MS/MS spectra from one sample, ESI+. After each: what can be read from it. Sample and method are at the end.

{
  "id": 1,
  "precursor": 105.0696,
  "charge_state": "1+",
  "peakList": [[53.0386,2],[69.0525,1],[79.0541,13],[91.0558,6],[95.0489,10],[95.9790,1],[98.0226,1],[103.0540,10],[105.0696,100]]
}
The ion is C8H9+. A better scan would help confirm this. Retention 15.8 min.

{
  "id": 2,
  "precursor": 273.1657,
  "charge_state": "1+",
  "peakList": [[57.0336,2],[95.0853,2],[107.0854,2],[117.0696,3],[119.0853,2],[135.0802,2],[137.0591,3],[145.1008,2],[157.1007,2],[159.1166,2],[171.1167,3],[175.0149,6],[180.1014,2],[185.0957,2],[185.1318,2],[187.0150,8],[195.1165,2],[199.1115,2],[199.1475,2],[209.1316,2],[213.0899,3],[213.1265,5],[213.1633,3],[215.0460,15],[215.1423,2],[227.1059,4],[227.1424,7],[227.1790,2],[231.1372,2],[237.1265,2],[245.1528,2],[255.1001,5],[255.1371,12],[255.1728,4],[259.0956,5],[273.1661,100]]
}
Low-mass fragments fit 171.1167 C13H15+, 159.1166 C12H15+, 157.1007 C12H13+, 145.1008 C11H13+, 119.0853 C9H11+, 117.0696 C9H9+, 107.0854 C8H11+, 95.0853 C7H11+, 57.0336 C3H5O+. Formula: undetermined. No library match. Retention 15.8 min.

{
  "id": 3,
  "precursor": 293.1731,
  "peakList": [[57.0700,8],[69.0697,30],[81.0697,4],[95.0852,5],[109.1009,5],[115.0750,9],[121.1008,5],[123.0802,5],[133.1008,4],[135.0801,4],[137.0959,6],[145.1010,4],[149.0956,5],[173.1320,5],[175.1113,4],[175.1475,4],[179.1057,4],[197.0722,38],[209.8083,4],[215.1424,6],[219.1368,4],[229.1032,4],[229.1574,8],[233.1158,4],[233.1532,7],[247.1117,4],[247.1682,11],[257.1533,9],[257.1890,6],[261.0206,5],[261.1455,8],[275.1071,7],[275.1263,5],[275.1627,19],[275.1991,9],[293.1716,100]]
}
Losses from the precursor: H2O to 275.1627, 2 H2O to 257.1533, CH2O2 to 247.1682, CH2O2 + H2O to 229.1574. Low-mass fragments fit 173.1320 C13H17+, 145.1010 C11H13+, 137.0959 C9H13O+, 135.0801 C9H11O+, 133.1008 C10H13+, 123.0802 C8H11O+, 121.1008 C9H13+, 109.1009 C8H13+, 95.0852 C7H11+, 81.0697 C6H9+, 69.0697 C5H9+, 57.0700 C4H9+. Formula: undetermined. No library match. Retention 15.8 min.

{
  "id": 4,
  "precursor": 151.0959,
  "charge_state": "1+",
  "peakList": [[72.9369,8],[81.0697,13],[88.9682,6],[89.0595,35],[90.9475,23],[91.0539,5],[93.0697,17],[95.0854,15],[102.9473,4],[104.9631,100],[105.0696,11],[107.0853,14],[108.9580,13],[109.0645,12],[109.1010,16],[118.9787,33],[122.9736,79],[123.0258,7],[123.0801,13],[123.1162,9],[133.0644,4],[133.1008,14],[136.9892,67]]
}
Ion C6H15O4+, likely [M+H]+ of C6H14O4; structure open. Much of the strong signal is not assigned to this ion. Retention 15.8 min.

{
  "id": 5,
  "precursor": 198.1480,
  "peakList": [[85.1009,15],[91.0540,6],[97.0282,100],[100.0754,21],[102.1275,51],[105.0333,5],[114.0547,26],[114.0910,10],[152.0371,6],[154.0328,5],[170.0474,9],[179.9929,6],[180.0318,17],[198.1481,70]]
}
Ion C11H20NO2+, likely [M+H]+ of C11H19NO2; structure open. Retention 15.8 min.
Structure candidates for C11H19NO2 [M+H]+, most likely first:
N-hexyl-4-oxopent-2-enamide, CCCCCCNC(=O)C=CC(C)=O 24%
not listed 76%
Annotated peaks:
85.1009 = C6H13+
91.0540 = C7H7+
97.0282 = C5H5O2+
100.0754 = C5H10NO+ (C6H10O lost)
102.1275 = C6H16N+ (C5H4O2 lost)
105.0333 = C7H5O+ (C4H15NO lost)
114.0547 = C5H8NO2+ (C6H12 lost)
114.0910 = C6H12NO+ (C5H8O lost)
198.1481 = C11H20NO2+ (precursor)

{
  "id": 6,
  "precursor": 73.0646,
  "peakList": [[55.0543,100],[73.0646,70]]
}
Ion C4H9O+, likely [M+H]+ of C4H8O; structure open. Class: Organooxygen compounds. Retention 15.9 min.
Structure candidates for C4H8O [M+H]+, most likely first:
Butanone, CCC(C)=O 47%
2-methylpropanal, CC(C)C=O 11%
not listed 42%
Annotated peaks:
55.0543 = C4H7+ (H2O lost)
73.0646 = C4H9O+ (precursor)

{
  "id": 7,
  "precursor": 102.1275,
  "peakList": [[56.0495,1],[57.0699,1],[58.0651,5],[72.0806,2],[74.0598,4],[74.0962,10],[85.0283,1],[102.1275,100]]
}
Ion C6H16N+, likely [M+H]+ of C6H15N; structure open. Retention 15.9 min.
Structure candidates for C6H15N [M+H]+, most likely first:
Triethylamine, CCN(CC)CC 44%
not listed 56%
Annotated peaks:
57.0699 = C4H9+ (C2H7N lost)
58.0651 = C3H8N+ (C3H8 lost)
72.0806 = C4H10N+ (C2H6 lost)
74.0962 = C4H12N+ (C2H4 lost)
102.1275 = C6H16N+ (precursor)

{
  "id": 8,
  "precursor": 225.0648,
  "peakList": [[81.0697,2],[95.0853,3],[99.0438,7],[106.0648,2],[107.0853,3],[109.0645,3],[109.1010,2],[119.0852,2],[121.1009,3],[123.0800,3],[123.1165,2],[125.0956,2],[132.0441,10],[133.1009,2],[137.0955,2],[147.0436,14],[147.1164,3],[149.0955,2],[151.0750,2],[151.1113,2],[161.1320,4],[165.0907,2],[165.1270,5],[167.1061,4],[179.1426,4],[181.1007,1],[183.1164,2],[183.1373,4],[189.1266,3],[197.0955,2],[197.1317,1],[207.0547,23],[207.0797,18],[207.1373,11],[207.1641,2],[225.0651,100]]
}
Losses from the precursor: H2O to 207.0547. Low-mass fragments fit 106.0648 C7H8N+. Formula: undetermined. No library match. Retention 15.9 min.

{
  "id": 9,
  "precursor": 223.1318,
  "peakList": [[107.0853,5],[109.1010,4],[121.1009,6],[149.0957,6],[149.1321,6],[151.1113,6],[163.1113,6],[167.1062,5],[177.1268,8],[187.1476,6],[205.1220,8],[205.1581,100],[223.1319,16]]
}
The ion is C13H19O3+. Much of the strong signal is not assigned to this ion. Retention 15.9 min.

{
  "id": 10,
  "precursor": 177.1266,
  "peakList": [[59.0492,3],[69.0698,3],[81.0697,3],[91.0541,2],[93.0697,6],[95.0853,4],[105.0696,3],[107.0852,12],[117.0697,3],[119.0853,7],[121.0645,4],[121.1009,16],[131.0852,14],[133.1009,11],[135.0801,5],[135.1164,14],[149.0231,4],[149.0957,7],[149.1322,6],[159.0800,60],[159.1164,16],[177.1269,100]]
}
The ion is C12H17O+. Retention 15.9 min.
Annotated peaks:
59.0492 = C3H7O+
69.0698 = C5H9+
81.0697 = C6H9+ (C6H8O lost)
91.0541 = C7H7+ (C5H10O lost)
93.0697 = C7H9+ (C5H8O lost)
95.0853 = C7H11+ (C5H6O lost)
105.0696 = C8H9+ (C4H8O lost)
107.0852 = C8H11+ (C4H6O lost)
117.0697 = C9H9+ (C3H8O lost)
119.0853 = C9H11+ (C3H6O lost)
121.0645 = C8H9O+ (C4H8 lost)
121.1009 = C9H13+ (C3H4O lost)
131.0852 = C10H11+ (C2H6O lost)
133.1009 = C10H13+ (C2H4O lost)
135.0801 = C9H11O+ (C3H6 lost)
135.1164 = C10H15+ (C2H2O lost)
149.0957 = C10H13O+ (C2H4 lost)
149.1322 = C11H17+ (CO lost)
159.1164 = C12H15+ (H2O lost)
177.1269 = C12H17O+ (precursor)

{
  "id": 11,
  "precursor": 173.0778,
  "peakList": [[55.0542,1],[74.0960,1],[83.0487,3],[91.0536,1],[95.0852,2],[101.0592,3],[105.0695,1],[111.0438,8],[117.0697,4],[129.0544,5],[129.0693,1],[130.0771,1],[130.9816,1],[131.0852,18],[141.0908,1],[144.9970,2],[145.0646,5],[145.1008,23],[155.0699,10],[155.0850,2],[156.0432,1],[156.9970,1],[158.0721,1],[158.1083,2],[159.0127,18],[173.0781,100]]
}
Tentative composition C6H14NaO4+. This ion alone may not settle the call. Retention 15.9 min.

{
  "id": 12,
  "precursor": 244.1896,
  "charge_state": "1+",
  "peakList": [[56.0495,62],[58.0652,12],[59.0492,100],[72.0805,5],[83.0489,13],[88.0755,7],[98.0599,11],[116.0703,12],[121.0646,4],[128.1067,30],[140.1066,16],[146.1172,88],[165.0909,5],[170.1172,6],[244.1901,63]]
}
[M+H]+ of C13H25NO3; best candidate, uncertain: CC(C)(O)CON1C(C)(C)CC(=O)CC1(C)C. Retention 15.9 min.
Structure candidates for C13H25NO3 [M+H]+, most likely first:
CC(C)(O)CON1C(C)(C)CC(=O)CC1(C)C 63%
CC(C)(O)CON1CCC(=O)C(C)(C)C1(C)C 7%
not listed 30%
Annotated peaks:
56.0495 = C3H6N+
58.0652 = C3H8N+
59.0492 = C3H7O+
72.0805 = C4H10N+
83.0489 = C5H7O+
88.0755 = C4H10NO+
98.0599 = C5H8NO+
116.0703 = C5H10NO2+
121.0646 = C8H9O+
128.1067 = C7H14NO+
140.1066 = C8H14NO+
146.1172 = C7H16NO2+ (C6H10O lost)
170.1172 = C9H16NO2+ (C4H10O lost)
244.1901 = C13H26NO3+ (precursor)

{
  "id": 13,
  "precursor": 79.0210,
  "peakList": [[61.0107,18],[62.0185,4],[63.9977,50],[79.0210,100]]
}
Dimethyl sulfoxide, C[S+](C)[O-]; C2H6OS, [M+H]+. No standard was run. Retention 16.0 min.
Structure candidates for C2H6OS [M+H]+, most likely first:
Dimethyl sulfoxide, C[S+](C)[O-] 90%
not listed 10%
Annotated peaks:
61.0107 = C2H5S+ (H2O lost)
79.0210 = C2H7OS+ (precursor)

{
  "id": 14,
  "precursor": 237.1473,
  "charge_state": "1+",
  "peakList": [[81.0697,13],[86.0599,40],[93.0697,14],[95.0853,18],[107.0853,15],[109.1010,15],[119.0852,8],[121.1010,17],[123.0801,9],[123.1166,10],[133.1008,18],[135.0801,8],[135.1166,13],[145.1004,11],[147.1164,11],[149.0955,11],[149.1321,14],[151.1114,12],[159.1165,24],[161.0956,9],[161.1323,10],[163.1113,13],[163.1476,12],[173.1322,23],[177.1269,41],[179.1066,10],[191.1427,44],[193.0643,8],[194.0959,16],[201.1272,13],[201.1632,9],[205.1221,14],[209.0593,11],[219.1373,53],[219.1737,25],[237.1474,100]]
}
Ion C14H21O3+, likely [M+H]+ of C14H20O3; structure open. Retention 16.0 min.
Annotated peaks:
81.0697 = C6H9+
93.0697 = C7H9+
95.0853 = C7H11+
107.0853 = C8H11+
109.1010 = C8H13+
119.0852 = C9H11+
121.1010 = C9H13+
123.0801 = C8H11O+
123.1166 = C9H15+
133.1008 = C10H13+
135.0801 = C9H11O+
135.1166 = C10H15+
145.1004 = C11H13+ (C3H8O3 lost)
147.1164 = C11H15+ (C3H6O3 lost)
149.0955 = C10H13O+ (C4H8O2 lost)
149.1321 = C11H17+ (C3H4O3 lost)
151.1114 = C10H15O+ (C4H6O2 lost)
159.1165 = C12H15+ (C2H6O3 lost)
161.0956 = C11H13O+ (C3H8O2 lost)
161.1323 = C12H17+ (C2H4O3 lost)
163.1113 = C11H15O+ (C3H6O2 lost)
163.1476 = C12H19+ (C2H2O3 lost)
173.1322 = C13H17+ (CH2O2 + H2O lost)
177.1269 = C12H17O+ (C2H4O2 lost)
179.1066 = C11H15O2+ (C3H6O lost)
191.1427 = C13H19O+ (CH2O2 lost)
201.1272 = C14H17O+ (2 H2O lost)
205.1221 = C13H17O2+ (CH4O lost)
219.1373 = C14H19O2+ (H2O lost)
237.1474 = C14H21O3+ (precursor)

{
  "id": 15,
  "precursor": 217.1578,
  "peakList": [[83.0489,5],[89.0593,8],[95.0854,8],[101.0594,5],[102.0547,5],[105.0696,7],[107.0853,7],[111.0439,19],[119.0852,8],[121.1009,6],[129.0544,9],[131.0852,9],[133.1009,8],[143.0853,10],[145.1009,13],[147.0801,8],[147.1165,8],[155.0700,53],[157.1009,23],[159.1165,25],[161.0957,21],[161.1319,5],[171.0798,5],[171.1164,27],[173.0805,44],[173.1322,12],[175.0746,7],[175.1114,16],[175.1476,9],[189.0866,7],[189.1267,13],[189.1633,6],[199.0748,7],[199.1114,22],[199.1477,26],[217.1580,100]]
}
The ion is C15H21O+. Retention 16.0 min.
Annotated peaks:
83.0489 = C5H7O+
95.0854 = C7H11+
105.0696 = C8H9+
107.0853 = C8H11+
119.0852 = C9H11+ (C6H10O lost)
121.1009 = C9H13+ (C6H8O lost)
131.0852 = C10H11+ (C5H10O lost)
133.1009 = C10H13+ (C5H8O lost)
143.0853 = C11H11+ (C4H10O lost)
145.1009 = C11H13+ (C4H8O lost)
147.0801 = C10H11O+ (C5H10 lost)
147.1165 = C11H15+ (C4H6O lost)
157.1009 = C12H13+ (C3H8O lost)
159.1165 = C12H15+ (C3H6O lost)
161.0957 = C11H13O+ (C4H8 lost)
161.1319 = C12H17+ (C3H4O lost)
171.1164 = C13H15+ (C2H6O lost)
173.1322 = C13H17+ (C2H4O lost)
175.1114 = C12H15O+ (C3H6 lost)
175.1476 = C13H19+ (C2H2O lost)
189.1267 = C13H17O+ (C2H4 lost)
189.1633 = C14H21+ (CO lost)
199.1477 = C15H19+ (H2O lost)
217.1580 = C15H21O+ (precursor)

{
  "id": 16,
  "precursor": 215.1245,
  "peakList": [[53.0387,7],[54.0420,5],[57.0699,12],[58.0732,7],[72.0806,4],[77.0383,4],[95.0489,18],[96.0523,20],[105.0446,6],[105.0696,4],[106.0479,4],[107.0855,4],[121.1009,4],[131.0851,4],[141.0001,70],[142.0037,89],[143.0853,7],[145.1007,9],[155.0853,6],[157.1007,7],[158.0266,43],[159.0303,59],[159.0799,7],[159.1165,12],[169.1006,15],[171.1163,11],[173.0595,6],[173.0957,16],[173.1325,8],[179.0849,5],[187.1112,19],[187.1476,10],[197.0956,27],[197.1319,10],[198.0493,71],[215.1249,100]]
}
Low-mass fragments fit 57.0699 C4H9+. Formula: undetermined. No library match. Retention 16.0 min.

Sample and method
Acquired on: Q Exactive HF
Setting: river, Luxembourg monitoring
Method: LC-HRMS Q Exactive HF, positive mode
Material: river surface water
Extract: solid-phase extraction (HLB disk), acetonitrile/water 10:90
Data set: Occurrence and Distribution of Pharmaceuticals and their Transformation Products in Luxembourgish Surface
